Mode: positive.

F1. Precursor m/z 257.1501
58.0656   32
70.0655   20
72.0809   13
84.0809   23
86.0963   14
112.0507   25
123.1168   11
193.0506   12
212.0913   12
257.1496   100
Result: Precursor loses C2H7N to 212.0913. Low-mass fragments fit 123.1168 C9H15+, 86.0963 C5H12N+, 84.0809 C5H10N+, 72.0809 C4H10N+, 70.0655 C4H8N+, 58.0656 C3H8N+. No formula scored well. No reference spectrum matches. tR 0.9 min.

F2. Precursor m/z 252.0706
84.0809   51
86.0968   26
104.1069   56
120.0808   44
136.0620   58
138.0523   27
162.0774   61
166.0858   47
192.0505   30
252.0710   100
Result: Precursor loses C2H4O2 to 192.0505. Low-mass fragments fit 120.0808 C8H10N+, 84.0809 C5H10N+. No formula scored well. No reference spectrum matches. tR 0.9 min.

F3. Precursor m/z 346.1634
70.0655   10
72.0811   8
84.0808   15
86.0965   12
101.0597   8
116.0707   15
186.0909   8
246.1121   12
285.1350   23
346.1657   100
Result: Candidate ion formulas, none certain: C19H24NO5+ (score 0.56, explains 94%). Under C19H24NO5+: main product ions: 246.1121 C14H16NO3+, 186.0909 C12H12NO+, 116.0707 C5H10NO2+, 101.0597 C5H9O2+, 86.0965 C5H12N+, 84.0808 C5H10N+, 72.0811 C4H10N+, 70.0655 C4H8N+. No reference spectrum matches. tR 0.9 min.

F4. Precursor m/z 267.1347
55.0548   14 <C4H7+>
70.0655   10 <C4H8N+>
72.0810   9 <C4H10N+>
84.0808   17 <C5H10N+>
86.0965   8 <C5H12N+>
101.0597   22 <C5H9O2+>
122.0713   11
167.0814   59 <C8H11N2O2+>
193.1333   8 <C11H17N2O+>
267.1330   100 <precursor>
Result: Likely formula C13H18N2O4 ([M+H]+, ion C13H19N2O4+). A better scan would help confirm this. (p = 0.74). tR 0.9 min.

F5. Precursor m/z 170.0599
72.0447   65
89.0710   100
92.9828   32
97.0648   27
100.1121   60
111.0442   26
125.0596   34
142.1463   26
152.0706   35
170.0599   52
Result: Tentative composition C11H8NO+. Possibly formed in the source. Much of the strong signal is not assigned to this ion. tR 1.0 min.

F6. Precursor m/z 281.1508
84.0809   42 <C5H10N+>
101.0597   45 <C5H9O2+>
120.0808   55 <C8H10N+>
130.0862   51 <C6H12NO2+>
165.0547   38 <C9H9O3+>
175.0866   34 <C10H11N2O+>
177.1021   32 <C10H13N2O+>
180.1017   63 <C10H14NO2+>
200.0706   43 <C12H10NO2+>
281.1501   100 <precursor>
Result: Tentative composition C14H21N2O4+. A better scan would help confirm this. (p = 0.64). tR 0.9 min.

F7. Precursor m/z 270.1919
67.0546   12 <C5H7+>
85.0649   42 <C5H9O+>
140.0705   100 <C7H10NO2+>
165.0547   12
169.0972   15 <C8H13N2O2+>
183.1490   11 <C10H19N2O+>
211.1440   39 <C11H19N2O2+>
224.1281   99 <C10H16N4O2+•>
225.1316   16
270.1923   43 <precursor>
Result: [M+H]+ of C12H23N5O2; a weak lead is cyclo(L-Leu-Arg), CC(C)CC1NC(=O)C(CCCNC(=N)N)NC1=O or something close to it. Likely class: Carboxylic acids and derivatives. (p = 0.50). tR 0.9 min.
Candidates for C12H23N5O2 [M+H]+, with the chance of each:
- 0.36 cyclo(L-Leu-Arg), CC(C)CC1NC(=O)C(CCCNC(=N)N)NC1=O
- 0.04 CCC(C)C1NC(=O)C(CCCNC(=N)N)NC1=O (in silico)
- 0.60 not listed

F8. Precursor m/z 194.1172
58.0656   15 <C3H8N+>
70.0655   10 <C4H8N+>
80.0496   6 <C5H6N+>
86.0966   7 <C5H12N+>
120.0443   29 <C7H6NO+>
124.0427   10
125.0709   13
135.0439   45 <C8H7O2+>
177.0544   6
194.1174   100 <precursor>
Result: Likely formula C11H15NO2 ([M+H]+, ion C11H16NO2+). (p = 0.80). tR 0.9 min.

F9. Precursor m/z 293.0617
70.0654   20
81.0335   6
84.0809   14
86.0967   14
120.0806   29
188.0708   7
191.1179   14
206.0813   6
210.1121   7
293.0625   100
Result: Low-mass fragments fit 86.0967 C5H12N+, 84.0809 C5H10N+, 70.0654 C4H8N+. Candidate ion formulas, none certain: C9H13N2O9+ (score 0.14, explains 61%). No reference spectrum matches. tR 0.9 min.

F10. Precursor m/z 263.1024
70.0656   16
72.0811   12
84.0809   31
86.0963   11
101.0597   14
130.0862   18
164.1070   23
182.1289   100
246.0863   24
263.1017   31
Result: Composition C13H15N2O4+; not identified further. Another ion of the same compound would help confirm this. tR 0.9 min.

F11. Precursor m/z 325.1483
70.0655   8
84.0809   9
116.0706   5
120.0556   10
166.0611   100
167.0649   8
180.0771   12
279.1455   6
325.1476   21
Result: Low-mass fragments fit 116.0706 C5H10NO2+, 84.0809 C5H10N+, 70.0655 C4H8N+. Candidate ion formulas, none certain: C14H21N4O5+ (score 0.15, explains 94%). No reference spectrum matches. tR 0.9 min.

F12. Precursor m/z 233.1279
72.0811   56 <C4H10N+>
73.0843   22
74.0603   18 <C3H8NO+>
84.0808   25 <C5H10N+>
86.0965   40 <C5H12N+>
87.0998   19
133.0760   24 <C8H9N2+>
186.1124   14
215.1182   54 <C13H15N2O+>
233.1283   100 <precursor>
Result: Tentative composition C13H17N2O2+. A better scan would help confirm this. (p = 0.72). tR 0.9 min.

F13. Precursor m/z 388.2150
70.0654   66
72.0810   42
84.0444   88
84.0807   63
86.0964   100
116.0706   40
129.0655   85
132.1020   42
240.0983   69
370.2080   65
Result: Low-mass fragments fit 129.0655 C5H9N2O2+, 116.0706 C5H10NO2+, 86.0964 C5H12N+, 84.0807 C5H10N+, 84.0444 C4H6NO+, 72.0810 C4H10N+, 70.0654 C4H8N+. No formula scored well. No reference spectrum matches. tR 0.8 min.

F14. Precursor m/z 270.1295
70.0654   23 <C4H8N+>
84.0809   15 <C5H10N+>
85.0649   12 <C5H9O+>
86.0966   10 <C5H12N+>
140.0706   33 <C7H10NO2+>
165.0546   8 <C9H9O3+>
224.1281   29
225.0720   8 <C9H14NaO5+>
251.1394   25
270.1332   100 <precursor>
Result: Tentative composition C11H21NNaO5+. Another ion of the same compound would help confirm this. (p = 0.73). tR 1.0 min.

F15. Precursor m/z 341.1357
70.0653   6 <C4H8N+>
72.0811   6 <C4H10N+>
84.0808   8 <C5H10N+>
110.0713   5
114.0661   3
114.0913   5 <C6H12NO+>
116.0707   3 <C5H10NO2+>
200.1389   4
239.0215   5
341.1353   100 <precursor>
Result: Tentative composition C15H21N2O7+. This spectrum alone may not be enough to confirm it. (p = 0.63). tR 0.9 min.

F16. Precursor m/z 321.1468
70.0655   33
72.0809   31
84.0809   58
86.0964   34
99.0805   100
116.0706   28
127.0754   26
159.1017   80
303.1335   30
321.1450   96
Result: Low-mass fragments fit 159.1017 C8H15O3+, 116.0706 C5H10NO2+, 86.0964 C5H12N+, 84.0809 C5H10N+, 72.0809 C4H10N+, 70.0655 C4H8N+. Candidate ion formulas, none certain: C13H25N2O5S+ (score 0.14, explains 85%). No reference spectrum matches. tR 1.0 min.

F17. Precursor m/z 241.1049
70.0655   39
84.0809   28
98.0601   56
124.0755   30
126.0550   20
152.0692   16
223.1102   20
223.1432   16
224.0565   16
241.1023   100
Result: Low-mass fragments fit 84.0809 C5H10N+, 70.0655 C4H8N+. No formula scored well. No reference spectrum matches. tR 1.0 min.

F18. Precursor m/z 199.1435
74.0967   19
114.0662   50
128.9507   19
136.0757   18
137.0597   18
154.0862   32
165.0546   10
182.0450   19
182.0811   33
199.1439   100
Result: Tentative composition C10H19N2O2+. tR 0.9 min.

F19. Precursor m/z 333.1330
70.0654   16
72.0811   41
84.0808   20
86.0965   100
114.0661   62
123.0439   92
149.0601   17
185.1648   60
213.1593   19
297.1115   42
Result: Precursor loses 2 H2O to 297.1115. Low-mass fragments fit 86.0965 C5H12N+, 84.0808 C5H10N+, 72.0811 C4H10N+, 70.0654 C4H8N+. No formula scored well. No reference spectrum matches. tR 0.8 min.

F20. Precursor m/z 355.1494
70.0655   8 <C4H8N+>
84.0809   12 <C5H10N+>
122.0600   15 <C7H8NO+>
150.0550   25 <C8H8NO2+>
152.0705   100 <C8H10NO2+>
153.0742   8
170.0812   57 <C8H12NO3+>
225.1236   9 <C11H17N2O3+>
302.0994   12
319.1277   12 <C16H19N2O5+>
Result: Likely formula C16H22N2O7 ([M+H]+, ion C16H23N2O7+). (p = 0.81). tR 0.9 min.

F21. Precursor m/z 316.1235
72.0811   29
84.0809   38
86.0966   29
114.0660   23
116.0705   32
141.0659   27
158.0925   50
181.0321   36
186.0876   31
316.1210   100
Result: Low-mass fragments fit 141.0659 C6H9N2O2+, 116.0705 C5H10NO2+, 86.0966 C5H12N+, 84.0809 C5H10N+, 72.0811 C4H10N+. Candidate ion formulas, none certain: C11H18N5O6+ (score 0.09, explains 91%). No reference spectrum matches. tR 0.8 min.

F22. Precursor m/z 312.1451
70.0655   78 <C4H8N+>
84.0810   35 <C5H10N+>
101.0598   32 <C5H9O2+>
118.0862   100 <C5H12NO2+>
169.1334   41
195.0652   59 <C10H11O4+>
276.1227   41 <C15H18NO4+>
288.9683   51
294.1331   36 <C15H20NO5+>
295.0958   53
Result: Likely formula C15H21NO6 ([M+H]+, ion C15H22NO6+). A better scan would help confirm this. (p = 0.83). tR 0.9 min.
Candidates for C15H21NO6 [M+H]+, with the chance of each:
- 0.11 CC1OC(O)(CNC(Cc2ccccc2)C(=O)O)C(O)C1O (in silico)
- 0.89 not listed

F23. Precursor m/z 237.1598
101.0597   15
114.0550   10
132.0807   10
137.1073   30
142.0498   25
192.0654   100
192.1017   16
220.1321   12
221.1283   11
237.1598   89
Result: Composition C13H21N2O2+; not identified further. A better scan would help confirm this. tR 1.0 min.

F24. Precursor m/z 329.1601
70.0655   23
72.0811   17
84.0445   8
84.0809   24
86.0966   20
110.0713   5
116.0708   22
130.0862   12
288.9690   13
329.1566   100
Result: Low-mass fragments fit 116.0708 C5H10NO2+, 86.0966 C5H12N+, 84.0809 C5H10N+, 84.0445 C4H6NO+, 72.0811 C4H10N+, 70.0655 C4H8N+. Candidate ion formulas, none certain: C17H21N4O3+ (score 0.20, explains 77%). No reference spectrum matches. tR 0.8 min.

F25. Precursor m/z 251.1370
70.0654   18 <C4H8N+>
84.0809   21 <C5H10N+>
86.0966   14 <C5H12N+>
101.0596   13 <C5H9O2+>
104.1070   30 <C5H14NO+>
120.0807   16 <C8H10N+>
138.0526   17 <C5H9NNaO2+>
152.1070   24 <C9H14NO+>
206.1167   14
251.1383   100 <precursor>
Result: Likely formula C11H20N2O3 ([M+Na]+, ion C11H20N2NaO3+). Likely class: Carboxylic acids and derivatives. A better scan would help confirm this. (p = 0.84). tR 1.0 min.
Candidates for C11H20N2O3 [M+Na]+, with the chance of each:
- 0.12 Leucylproline, CC(C)CC(N)C(=O)N1CCCC1C(=O)O
- 0.04 Pro-ile, CCC(C)C(NC(=O)C1CCCN1)C(=O)O
- 0.04 H-Ile-Pro-OH, CCC(C)C(N)C(=O)N1CCCC1C(=O)O
- 0.80 not listed

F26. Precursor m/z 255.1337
70.0654   20 <C4H8N+>
84.0809   42 <C5H10N+>
112.0506   34
134.0961   23 <C9H12N+>
192.0651   47 <C10H10NO3+>
192.1019   25 <C11H14NO2+>
209.1282   22 <C11H17N2O2+>
232.9290   17
238.1054   17
255.1336   100 <precursor>
Result: Likely formula C12H18N2O4 ([M+H]+, ion C12H19N2O4+). Likely class: Carboxylic acids and derivatives. (p = 0.76). tR 1.0 min.

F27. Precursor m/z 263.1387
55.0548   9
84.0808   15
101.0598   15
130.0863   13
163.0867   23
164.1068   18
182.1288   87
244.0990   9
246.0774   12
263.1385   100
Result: Tentative composition C14H19N2O3+. This spectrum alone may not be enough to confirm it. tR 0.8 min.

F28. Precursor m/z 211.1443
84.0809   9 <C5H10N+>
87.0441   22 <C4H7O2+>
107.0492   10 <C7H7O+>
124.0756   38 <C7H10NO+>
126.0551   9 <C6H8NO2+>
156.1153   29
166.0863   100 <C9H12NO2+>
167.0908   9
194.0806   9
211.1438   24 <precursor>
Result: Likely formula C11H15NO2 ([M+NH4]+, ion C11H19N2O2+). (p = 0.81). tR 0.9 min.

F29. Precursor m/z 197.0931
84.0809   33 <C5H10N+>
93.0699   20 <C7H9+>
134.0963   44
136.0757   100 <C8H10NO+>
151.0866   23 <C8H11N2O+>
153.1022   33 <C8H13N2O+>
154.0863   25 <C8H12NO2+>
174.9844   19
179.0816   87 <C9H11N2O2+>
197.0925   69 <precursor>
Result: Likely formula C9H12N2O3 ([M+H]+, ion C9H13N2O3+). (p = 0.71). tR 0.9 min.

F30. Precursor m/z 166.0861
84.9598   82
102.9702   17
107.0491   38 <C7H7O+>
120.0807   21 <C8H10N+>
120.9808   6
124.0757   66 <C7H10NO+>
125.0789   5
143.9967   5
166.0862   100 <precursor>
Result: Composition C9H12NO2+; not identified further. Likely class: Benzene and substituted derivatives. A better scan would help confirm this. (p = 0.98). tR 0.8 min.

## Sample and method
Sample origin: Mus musculus
Acquired on: Q Exactive
Preparation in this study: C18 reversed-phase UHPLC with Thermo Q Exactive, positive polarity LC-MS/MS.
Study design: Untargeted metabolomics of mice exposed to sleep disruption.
Treatment: sleep disruption (group not specified)
Strain: C57BL/6N
Method: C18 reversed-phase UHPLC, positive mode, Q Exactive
Dataset: ONR MouseStudy
Tags: Sleep disruption
